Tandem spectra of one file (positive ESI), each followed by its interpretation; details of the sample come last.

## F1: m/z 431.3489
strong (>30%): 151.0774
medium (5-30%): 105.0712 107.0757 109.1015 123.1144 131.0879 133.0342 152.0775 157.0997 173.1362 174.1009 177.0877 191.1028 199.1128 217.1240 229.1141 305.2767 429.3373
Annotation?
Fragments with one fitting formula: 109.1015 C8H13+. No confident formula. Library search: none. Observed at 7.4 min.

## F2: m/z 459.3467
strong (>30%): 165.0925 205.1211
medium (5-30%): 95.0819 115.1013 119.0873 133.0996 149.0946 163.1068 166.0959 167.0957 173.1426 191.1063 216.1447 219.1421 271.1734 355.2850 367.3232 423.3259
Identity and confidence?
Best ion formula, uncertain: C29H47O4+. Observed at 7.4 min.

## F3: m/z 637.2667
strong (>30%): 559.2351 [C34H31N4O4+] 560.2355 [C31H34N3O7+] 587.2228 [C35H31N4O5+] 619.2501 [C36H35N4O6+]
medium (5-30%): 236.1348 271.0255 333.0452 513.2117 527.1792 [C30H27N2O7+] 531.2233 561.2316 [C30H33N4O7+] 588.2408 605.2443 620.2465 620.2762 621.2563 635.2858 637.2582 [C36H37N4O7+ precursor]
Identity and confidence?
Best ion formula, uncertain: C36H37N4O7+. Observed at 7.5 min.

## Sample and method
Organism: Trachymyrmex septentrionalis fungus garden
Mass spectrometer: maXis
Study design: Fungus gardens of the ant Trachymyrmex septentrionalis were extracted and profiled by LC-MS/MS for metabolomics. Samples are numbered fungus garden extracts with no explicit treatment groups, alongside methanol blanks and standard mixes.
This injection: extract: DCM:MeOH 2:1; method: C18 UHPLC, maXis Q-TOF ESI; material: fungus garden
Study: 20180213 NSF FGA metadata MassIVE
